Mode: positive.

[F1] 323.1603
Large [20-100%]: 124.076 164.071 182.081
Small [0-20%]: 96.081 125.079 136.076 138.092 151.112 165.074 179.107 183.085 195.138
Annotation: Best ion formula, uncertain: C16H23N2O5+. (p = 0.51). tR 141 s.
Assigned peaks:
- 182.081 C9H12NO3+
- 164.071 C9H10NO2+
- 136.076 C8H10NO+
- 124.076 C7H10NO+

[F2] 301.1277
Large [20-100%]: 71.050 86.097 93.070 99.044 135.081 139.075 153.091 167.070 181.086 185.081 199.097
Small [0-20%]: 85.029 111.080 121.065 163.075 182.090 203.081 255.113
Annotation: Precursor loses C6H10O5 to 139.075, C6H12O6 to 121.065. By mass alone: 93.070 C7H9+, 86.097 C5H12N+, 85.029 C4H5O2+, 71.050 C4H7O+. Possible markers: 86.097 (leucine or isoleucine immonium). Formula: undetermined. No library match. tR 142 s.

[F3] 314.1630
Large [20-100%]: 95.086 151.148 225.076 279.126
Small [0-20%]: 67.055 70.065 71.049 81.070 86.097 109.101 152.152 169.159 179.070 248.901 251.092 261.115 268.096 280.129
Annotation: Precursor loses H2O + NH3 to 279.126. By mass alone: 151.148 C11H19+, 109.101 C8H13+, 95.086 C7H11+, 86.097 C5H12N+, 81.070 C6H9+. Formula: undetermined. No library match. tR 142 s.

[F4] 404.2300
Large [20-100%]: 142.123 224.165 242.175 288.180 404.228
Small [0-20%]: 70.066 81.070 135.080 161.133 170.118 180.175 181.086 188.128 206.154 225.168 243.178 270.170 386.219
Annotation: Likely formula C19H33NO8 ([M+H]+, ion C19H34NO8+). (p = 0.83). tR 144 s.
Assigned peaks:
- 404.228 precursor
- 386.219 C19H32NO7+ (H2O lost)
- 288.180 C14H26NO5+
- 270.170 C14H24NO4+
- 242.175 C13H24NO3+
- 224.165 C13H22NO2+
- 206.154 C13H20NO+
- 188.128 C9H18NO3+
- 181.086 C10H13O3+
- 180.175 C12H22N+
- 170.118 C9H16NO2+
- 161.133 C12H17+
- 142.123 C8H16NO+
- 135.080 C9H11O+
- 81.070 C6H9+
- 70.066 C4H8N+

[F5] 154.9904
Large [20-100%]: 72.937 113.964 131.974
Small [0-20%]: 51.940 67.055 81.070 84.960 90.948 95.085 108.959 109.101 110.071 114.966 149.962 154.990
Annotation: Likely inorganic or metal-containing ion. (p = 0.80). tR 147 s.

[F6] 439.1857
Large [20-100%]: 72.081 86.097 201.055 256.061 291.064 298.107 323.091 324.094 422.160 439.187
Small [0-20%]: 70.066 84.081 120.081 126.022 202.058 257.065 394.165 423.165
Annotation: Likely formula C24H26N2O6 ([M+H]+, ion C24H27N2O6+). (p = 0.86). tR 148 s.
Assigned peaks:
- 439.187 precursor
- 422.160 C24H24NO6+ (NH3 lost)
- 394.165 C23H24NO5+ (CH3NO lost)
- 323.091 C19H15O5+
- 298.107 C17H16NO4+
- 291.064 C18H11O4+
- 256.061 C14H10NO4+
- 201.055 C12H9O3+
- 120.081 C8H10N+
- 86.097 C5H12N+
- 84.081 C5H10N+
- 72.081 C4H10N+
- 70.066 C4H8N+

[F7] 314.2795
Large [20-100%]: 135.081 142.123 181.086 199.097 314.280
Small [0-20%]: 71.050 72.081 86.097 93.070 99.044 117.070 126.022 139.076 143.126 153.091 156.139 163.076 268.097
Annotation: By mass alone: 156.139 C9H18NO+, 93.070 C7H9+, 86.097 C5H12N+. Formula: undetermined. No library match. tR 150 s.

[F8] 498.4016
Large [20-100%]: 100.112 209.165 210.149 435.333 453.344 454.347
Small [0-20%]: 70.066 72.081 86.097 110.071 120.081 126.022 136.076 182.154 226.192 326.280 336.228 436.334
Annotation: Precursor loses C2H7N to 453.344. By mass alone: 120.081 C8H10N+, 100.112 C6H14N+, 86.097 C5H12N+, 70.066 C4H8N+. Formula: undetermined. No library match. tR 150 s.

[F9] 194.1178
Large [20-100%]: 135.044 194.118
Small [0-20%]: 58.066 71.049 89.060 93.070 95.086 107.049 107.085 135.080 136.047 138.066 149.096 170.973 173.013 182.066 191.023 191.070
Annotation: Likely formula C11H15NO2 ([M+H]+, ion C11H16NO2+). (p = 0.87). tR 151 s.
Assigned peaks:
- 194.118 precursor
- 149.096 C10H13O+ (CH3NO lost)
- 135.044 C8H7O2+ (C3H9N lost)
- 107.085 C8H11+ (C3H5NO2 lost)
- 107.049 C7H7O+ (C4H9NO lost)
- 95.086 C7H11+ (C4H5NO2 lost)
- 71.049 C4H7O+
- 58.066 C3H8N+

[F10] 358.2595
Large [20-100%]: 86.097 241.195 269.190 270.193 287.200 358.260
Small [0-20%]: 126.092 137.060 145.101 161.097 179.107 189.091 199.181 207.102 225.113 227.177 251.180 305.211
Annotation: By mass alone: 145.101 C11H13+, 86.097 C5H12N+. Possible markers: 86.097 (leucine or isoleucine immonium). Candidate ion formulas, none certain: C19H36NO5+ 0.24. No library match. tR 156 s.

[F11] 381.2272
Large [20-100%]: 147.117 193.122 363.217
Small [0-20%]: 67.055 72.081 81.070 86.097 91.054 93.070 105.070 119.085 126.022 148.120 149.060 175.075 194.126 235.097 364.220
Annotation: Best ion formula, uncertain: C21H33O6+. This ion alone may not settle the call. (p = 0.60). tR 156 s.
Assigned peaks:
- 363.217 C21H31O5+ (H2O lost)
- 193.122 C12H17O2+
- 147.117 C11H15+
- 119.085 C9H11+
- 105.070 C8H9+

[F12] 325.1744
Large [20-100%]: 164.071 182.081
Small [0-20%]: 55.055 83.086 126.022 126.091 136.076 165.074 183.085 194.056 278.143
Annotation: Best ion formula, uncertain: C16H25N2O5+. The call may need more than this one scan. (p = 0.64). tR 157 s.
Assigned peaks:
- 182.081 C9H12NO3+
- 164.071 C9H10NO2+
- 136.076 C8H10NO+
- 126.091 C7H12NO+

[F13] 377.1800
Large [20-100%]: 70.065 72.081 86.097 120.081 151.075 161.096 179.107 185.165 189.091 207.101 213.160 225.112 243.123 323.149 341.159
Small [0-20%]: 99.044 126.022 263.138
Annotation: Precursor loses 2 H2O to 341.159, 3 H2O to 323.149. By mass alone: 120.081 C8H10N+, 86.097 C5H12N+, 72.081 C4H10N+, 70.065 C4H8N+. Possible markers: 120.081 (phenylalanine immonium), 86.097 (leucine or isoleucine immonium), 70.065 (proline immonium). Formula: undetermined. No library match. tR 157 s.

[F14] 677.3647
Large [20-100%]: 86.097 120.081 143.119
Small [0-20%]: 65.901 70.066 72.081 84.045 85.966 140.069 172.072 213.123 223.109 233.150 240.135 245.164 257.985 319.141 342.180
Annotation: By mass alone: 143.119 C7H15N2O+, 120.081 C8H10N+, 86.097 C5H12N+, 72.081 C4H10N+, 70.066 C4H8N+. Possible markers: 120.081 (phenylalanine immonium), 86.097 (leucine or isoleucine immonium). Formula: undetermined. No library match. tR 158 s.

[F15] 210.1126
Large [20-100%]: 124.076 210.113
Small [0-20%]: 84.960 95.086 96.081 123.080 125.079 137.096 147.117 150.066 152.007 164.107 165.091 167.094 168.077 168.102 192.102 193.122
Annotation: Likely formula C11H15NO3 ([M+H]+, ion C11H16NO3+). (p = 0.75). tR 158 s.
Assigned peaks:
- 210.113 precursor
- 192.102 C11H14NO2+ (H2O lost)
- 165.091 C10H13O2+ (CH3NO lost)
- 164.107 C10H14NO+ (CH2O2 lost)
- 124.076 C7H10NO+ (C4H6O2 lost)
- 123.080 C8H11O+ (C3H5NO2 lost)
- 95.086 C7H11+

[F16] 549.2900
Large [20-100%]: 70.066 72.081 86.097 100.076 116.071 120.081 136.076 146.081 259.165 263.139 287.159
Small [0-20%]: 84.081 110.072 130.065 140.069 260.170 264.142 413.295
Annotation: Likely formula C27H40N4O8 ([M+H]+, ion C27H41N4O8+). (p = 0.72). tR 158 s.
Assigned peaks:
- 287.159 C13H23N2O5+
- 263.139 C14H19N2O3+
- 259.165 C12H23N2O4+
- 146.081 C6H12NO3+
- 136.076 C8H10NO+
- 130.065 C9H8N+
- 120.081 C8H10N+
- 116.071 C5H10NO2+
- 110.072 C5H8N3+
- 100.076 C5H10NO+
- 86.097 C5H12N+
- 84.081 C5H10N+
- 72.081 C4H10N+
- 70.066 C4H8N+

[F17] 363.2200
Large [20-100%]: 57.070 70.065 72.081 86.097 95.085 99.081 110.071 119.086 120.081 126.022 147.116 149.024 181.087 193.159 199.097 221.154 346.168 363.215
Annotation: By mass alone: 120.081 C8H10N+, 119.086 C9H11+, 95.085 C7H11+, 86.097 C5H12N+, 72.081 C4H10N+, 70.065 C4H8N+, 57.070 C4H9+. Possible markers: 120.081 (phenylalanine immonium), 86.097 (leucine or isoleucine immonium), 70.065 (proline immonium). Formula: undetermined. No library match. tR 159 s.

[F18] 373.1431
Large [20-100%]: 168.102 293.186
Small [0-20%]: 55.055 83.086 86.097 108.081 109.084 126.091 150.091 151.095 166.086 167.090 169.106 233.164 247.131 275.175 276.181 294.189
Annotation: Precursor loses SO3 to 293.186. By mass alone: 108.081 C7H10N+. Candidate ion formulas, none certain: C16H25N2O6S+ 0.28. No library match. tR 159 s.

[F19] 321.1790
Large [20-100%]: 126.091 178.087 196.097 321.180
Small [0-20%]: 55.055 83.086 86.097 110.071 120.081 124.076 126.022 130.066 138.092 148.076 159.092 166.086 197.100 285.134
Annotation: By mass alone: 159.092 C10H11N2+, 120.081 C8H10N+, 110.071 C5H8N3+, 86.097 C5H12N+, 83.086 C6H11+. Formula: undetermined. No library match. tR 159 s.

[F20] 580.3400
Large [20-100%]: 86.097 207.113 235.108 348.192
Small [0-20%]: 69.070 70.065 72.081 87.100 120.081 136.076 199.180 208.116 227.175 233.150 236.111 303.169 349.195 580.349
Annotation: By mass alone: 120.081 C8H10N+, 86.097 C5H12N+, 72.081 C4H10N+, 70.065 C4H8N+. Possible markers: 86.097 (leucine or isoleucine immonium). Formula: undetermined. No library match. tR 160 s.

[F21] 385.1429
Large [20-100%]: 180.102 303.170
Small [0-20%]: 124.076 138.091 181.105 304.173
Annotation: Candidate ion formulas, none certain: C17H25N2O6S+ 0.32. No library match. tR 161 s.

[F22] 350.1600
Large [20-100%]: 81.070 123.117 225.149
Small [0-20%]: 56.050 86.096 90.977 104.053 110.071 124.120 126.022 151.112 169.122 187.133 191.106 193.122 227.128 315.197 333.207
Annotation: Best ion formula, uncertain: C18H24NO6+. (p = 0.56). tR 161 s.
Assigned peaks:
- 227.128 C12H19O4+
- 225.149 C13H21O3+
- 193.122 C12H17O2+
- 191.106 C12H15O2+
- 187.133 C10H19O3+
- 169.122 C10H17O2+
- 151.112 C10H15O+
- 123.117 C9H15+
- 86.096 C5H12N+
- 81.070 C6H9+
- 56.050 C3H6N+
Structure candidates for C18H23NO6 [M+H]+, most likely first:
- 0.15 C=CCC(C)(C(=O)OC)C(OC(=O)c1ccc([N+](=O)[O-])cc1)C(C)C
- 0.85 not listed

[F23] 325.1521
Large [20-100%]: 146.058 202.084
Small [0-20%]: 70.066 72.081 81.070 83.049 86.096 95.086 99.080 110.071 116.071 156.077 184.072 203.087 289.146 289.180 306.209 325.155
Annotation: Best ion formula, uncertain: C17H22N2NaO3+. A better scan would help confirm this. (p = 0.73). tR 162 s.
Assigned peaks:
- 325.155 precursor
- 202.084 C10H13NNaO2+
- 146.058 C7H9NNaO+
- 70.066 C4H8N+

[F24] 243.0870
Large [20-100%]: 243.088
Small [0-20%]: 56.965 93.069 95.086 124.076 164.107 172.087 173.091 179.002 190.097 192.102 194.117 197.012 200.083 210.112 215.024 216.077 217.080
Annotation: Likely lumichrome, Cc1cc2nc3[nH]c(=O)[nH]c(=O)c3nc2cc1C (C12H10N4O2, [M+H]+). (p = 0.76). tR 162 s.
Assigned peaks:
- 243.088 precursor
- 216.077 C11H10N3O2+ (HCN lost)
- 200.083 C11H10N3O+ (HNCO lost)
- 172.087 C10H10N3+ (C2HNO2 lost)
Structure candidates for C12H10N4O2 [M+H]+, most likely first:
- 0.76 lumichrome, Cc1cc2nc3[nH]c(=O)[nH]c(=O)c3nc2cc1C
- 0.04 6,9-dimethyl-1H-benzo[g]pteridine-2,4-dione, Cc1ccc(C)c2nc3c(=O)[nH]c(=O)[nH]c3nc12
- 0.04 1,8-dimethylbenzo[g]pteridine-2,4-dione, Cc1ccc2nc3c(=O)[nH]c(=O)n(C)c3nc2c1
- 0.03 Cc1cc(C)c2nc3c(=O)[nH][nH]c(=O)c3nc2c1
- 0.13 not listed

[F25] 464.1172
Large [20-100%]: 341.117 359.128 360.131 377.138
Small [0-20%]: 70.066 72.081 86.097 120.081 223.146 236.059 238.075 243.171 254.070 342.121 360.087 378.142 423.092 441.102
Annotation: By mass alone: 120.081 C8H10N+, 86.097 C5H12N+. Formula: undetermined. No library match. tR 163 s.

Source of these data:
Source: Mus musculus
Instrument: Q Exactive
Preparation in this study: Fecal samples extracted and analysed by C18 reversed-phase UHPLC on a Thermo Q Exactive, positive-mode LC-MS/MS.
Medium: high-fat diet
Material: feces
Latitude and longitude as deposited: 42.06 N, 87.67 W
Treatment: sleep disruption
Method: C18 RP UHPLC, Q Exactive, positive mode
Strain: C57BL/6N
Time: day 4 of sleep disruption
Project: ONR MouseStudy
Keywords: Sleep Disruption
MassIVE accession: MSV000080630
